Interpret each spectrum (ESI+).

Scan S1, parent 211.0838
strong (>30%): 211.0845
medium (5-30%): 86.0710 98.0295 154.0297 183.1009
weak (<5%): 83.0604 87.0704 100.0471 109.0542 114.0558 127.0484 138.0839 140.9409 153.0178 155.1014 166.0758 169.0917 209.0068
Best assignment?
Fragments with one fitting formula: 114.0558 C5H8NO2+, 83.0604 C4H7N2+. No formula scored well. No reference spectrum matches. Retention time: 6.0 min.

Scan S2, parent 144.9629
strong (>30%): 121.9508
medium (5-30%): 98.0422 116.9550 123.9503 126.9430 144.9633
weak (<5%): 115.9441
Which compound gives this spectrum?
Likely inorganic or metal-containing ion. This scan alone may not settle the call. (p = 0.78). Retention time: 8.2 min.

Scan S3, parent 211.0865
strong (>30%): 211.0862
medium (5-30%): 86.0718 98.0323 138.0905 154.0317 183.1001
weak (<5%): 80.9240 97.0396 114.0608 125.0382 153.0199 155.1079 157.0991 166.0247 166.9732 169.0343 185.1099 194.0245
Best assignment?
No formula scored well. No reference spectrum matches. Retention time: 6.1 min.

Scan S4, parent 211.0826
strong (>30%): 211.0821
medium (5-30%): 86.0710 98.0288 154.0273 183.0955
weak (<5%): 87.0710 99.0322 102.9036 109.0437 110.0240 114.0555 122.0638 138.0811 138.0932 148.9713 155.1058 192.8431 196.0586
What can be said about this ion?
Fragments with one fitting formula: 114.0555 C5H8NO2+, 110.0240 C5H4NO2+. No formula scored well. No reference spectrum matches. Retention time: 5.9 min.

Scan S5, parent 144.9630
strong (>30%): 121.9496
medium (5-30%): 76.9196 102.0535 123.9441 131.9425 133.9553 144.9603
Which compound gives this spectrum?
Likely inorganic or metal-containing ion. (p = 0.80). Retention time: 8.2 min.

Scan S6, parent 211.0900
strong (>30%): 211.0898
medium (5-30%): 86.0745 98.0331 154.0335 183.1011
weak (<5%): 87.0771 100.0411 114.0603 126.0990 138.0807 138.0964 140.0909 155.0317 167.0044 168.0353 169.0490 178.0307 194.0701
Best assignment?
Fragments with one fitting formula: 98.0331 C3H4N3O+. No formula scored well. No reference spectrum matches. Retention time: 6.4 min.

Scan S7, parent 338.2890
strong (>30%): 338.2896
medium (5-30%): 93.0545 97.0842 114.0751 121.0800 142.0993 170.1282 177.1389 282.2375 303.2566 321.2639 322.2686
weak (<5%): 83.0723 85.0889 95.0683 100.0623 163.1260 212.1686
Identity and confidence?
Precursor loses NH3 to 321.2639. Fragments with one fitting formula: 93.0545 C3H9O3+. No formula scored well. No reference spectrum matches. Retention time: 7.8 min.

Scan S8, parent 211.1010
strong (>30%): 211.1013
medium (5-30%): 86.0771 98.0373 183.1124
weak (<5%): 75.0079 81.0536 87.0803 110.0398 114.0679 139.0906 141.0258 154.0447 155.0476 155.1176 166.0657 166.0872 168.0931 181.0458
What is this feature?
Precursor loses HNCO to 168.0931. No formula scored well. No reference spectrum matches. Retention time: 7.2 min.

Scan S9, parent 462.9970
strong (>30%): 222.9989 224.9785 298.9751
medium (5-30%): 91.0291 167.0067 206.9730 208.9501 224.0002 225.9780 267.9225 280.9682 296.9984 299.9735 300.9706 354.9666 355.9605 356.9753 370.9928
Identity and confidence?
Likely inorganic or metal-containing ion. (p = 0.80). Retention time: 5.9 min.

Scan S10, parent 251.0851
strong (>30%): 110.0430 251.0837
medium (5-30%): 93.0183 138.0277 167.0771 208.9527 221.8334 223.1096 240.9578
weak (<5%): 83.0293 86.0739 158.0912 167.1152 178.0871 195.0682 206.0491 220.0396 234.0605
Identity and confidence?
Tentative formulas, best first: C8H15N2O7+ 0.16. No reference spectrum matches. Retention time: 6.4 min.

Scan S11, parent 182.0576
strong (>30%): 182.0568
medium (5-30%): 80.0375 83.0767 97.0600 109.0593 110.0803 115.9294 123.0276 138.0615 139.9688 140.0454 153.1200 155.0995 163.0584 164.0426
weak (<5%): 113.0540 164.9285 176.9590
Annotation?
Precursor loses C2H2O to 140.0454. No formula scored well. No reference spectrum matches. Retention time: 8.2 min.

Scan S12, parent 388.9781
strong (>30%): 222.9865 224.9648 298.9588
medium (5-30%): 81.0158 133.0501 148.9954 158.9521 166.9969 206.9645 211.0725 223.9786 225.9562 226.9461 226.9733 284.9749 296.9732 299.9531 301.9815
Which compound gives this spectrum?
Likely inorganic or metal-containing ion. This scan alone may not settle the call. (p = 0.78). Retention time: 5.1 min.

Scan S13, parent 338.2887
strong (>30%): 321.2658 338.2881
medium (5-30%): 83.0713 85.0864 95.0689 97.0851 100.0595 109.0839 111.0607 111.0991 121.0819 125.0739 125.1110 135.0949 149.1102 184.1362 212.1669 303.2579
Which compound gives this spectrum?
No formula scored well. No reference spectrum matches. Retention time: 7.8 min.

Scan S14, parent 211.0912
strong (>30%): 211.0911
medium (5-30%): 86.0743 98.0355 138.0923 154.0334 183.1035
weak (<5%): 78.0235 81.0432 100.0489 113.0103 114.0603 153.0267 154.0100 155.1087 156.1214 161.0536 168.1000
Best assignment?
Fragments with one fitting formula: 138.0923 C8H12NO+, 100.0489 C3H6N3O+. No formula scored well. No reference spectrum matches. Retention time: 6.5 min.

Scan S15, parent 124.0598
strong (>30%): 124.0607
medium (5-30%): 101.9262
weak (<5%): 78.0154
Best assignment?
Ion formula probably C3H10NO4+. This scan alone may not settle the call. Retention time: 7.0 min.

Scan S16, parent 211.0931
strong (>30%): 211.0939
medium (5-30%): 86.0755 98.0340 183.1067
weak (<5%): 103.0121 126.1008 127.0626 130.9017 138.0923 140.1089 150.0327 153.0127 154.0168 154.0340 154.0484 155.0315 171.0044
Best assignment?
Precursor loses C4H8 to 155.0315. Fragments with one fitting formula: 138.0923 C8H12NO+. No formula scored well. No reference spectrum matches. Retention time: 6.6 min.

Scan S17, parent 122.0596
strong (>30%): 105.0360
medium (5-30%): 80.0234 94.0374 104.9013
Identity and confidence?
The ion is C7H8NO+. This scan alone may not settle the call. Retention time: 5.9 min.

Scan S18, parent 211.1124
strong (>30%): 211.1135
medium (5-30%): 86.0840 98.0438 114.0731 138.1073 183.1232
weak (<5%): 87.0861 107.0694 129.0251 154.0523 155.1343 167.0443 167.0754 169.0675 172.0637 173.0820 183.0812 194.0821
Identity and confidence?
Precursor loses C2H4 to 183.0812. Fragments with one fitting formula: 107.0694 C4H11O3+. No formula scored well. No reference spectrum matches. Retention time: 8.0 min.

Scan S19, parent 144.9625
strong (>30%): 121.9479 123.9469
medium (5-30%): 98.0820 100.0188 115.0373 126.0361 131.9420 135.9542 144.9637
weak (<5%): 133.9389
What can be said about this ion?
Likely inorganic or metal-containing ion. (p = 0.80). Retention time: 8.2 min.

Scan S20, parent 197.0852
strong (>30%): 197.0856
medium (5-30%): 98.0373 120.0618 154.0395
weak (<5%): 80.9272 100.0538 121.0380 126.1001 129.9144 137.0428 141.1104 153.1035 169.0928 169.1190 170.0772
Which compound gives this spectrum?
Ion formula probably C10H14ClN2+. Retention time: 7.0 min.

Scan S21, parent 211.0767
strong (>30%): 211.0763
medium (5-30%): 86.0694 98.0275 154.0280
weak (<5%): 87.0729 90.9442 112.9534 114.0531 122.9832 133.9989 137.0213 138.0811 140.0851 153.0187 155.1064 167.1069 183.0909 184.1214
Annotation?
Fragments with one fitting formula: 86.0694 C3H8N3+. No formula scored well. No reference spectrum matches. Retention time: 5.5 min.

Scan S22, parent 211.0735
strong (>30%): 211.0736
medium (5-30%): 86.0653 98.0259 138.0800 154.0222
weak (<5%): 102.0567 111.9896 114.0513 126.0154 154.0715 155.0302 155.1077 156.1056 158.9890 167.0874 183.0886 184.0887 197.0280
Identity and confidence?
No formula scored well. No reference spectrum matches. Retention time: 5.3 min.

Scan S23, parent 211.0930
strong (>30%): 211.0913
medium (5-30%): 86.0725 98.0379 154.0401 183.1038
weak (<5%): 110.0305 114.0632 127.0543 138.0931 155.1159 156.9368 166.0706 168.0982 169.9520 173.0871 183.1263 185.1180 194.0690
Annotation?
Precursor loses CH3NO to 166.0706. No formula scored well. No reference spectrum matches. Retention time: 6.6 min.

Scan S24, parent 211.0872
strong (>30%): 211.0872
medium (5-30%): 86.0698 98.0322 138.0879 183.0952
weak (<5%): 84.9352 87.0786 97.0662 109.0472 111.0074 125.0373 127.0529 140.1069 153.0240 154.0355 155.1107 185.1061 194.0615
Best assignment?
No formula scored well. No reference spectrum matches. Retention time: 6.2 min.

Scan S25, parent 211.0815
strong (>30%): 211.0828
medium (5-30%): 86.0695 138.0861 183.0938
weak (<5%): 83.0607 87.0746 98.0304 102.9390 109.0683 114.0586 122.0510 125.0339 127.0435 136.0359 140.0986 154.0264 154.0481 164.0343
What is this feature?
Fragments with one fitting formula: 86.0695 C3H8N3+, 83.0607 C4H7N2+. No formula scored well. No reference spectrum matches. Retention time: 5.8 min.

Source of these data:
Source: Escherichia coli
Instrument: maXis 4G
Run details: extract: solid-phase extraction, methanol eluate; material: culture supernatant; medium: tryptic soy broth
Dataset: AMG Bloom Attack
Tags: bacteria, cultures, bloom
Repository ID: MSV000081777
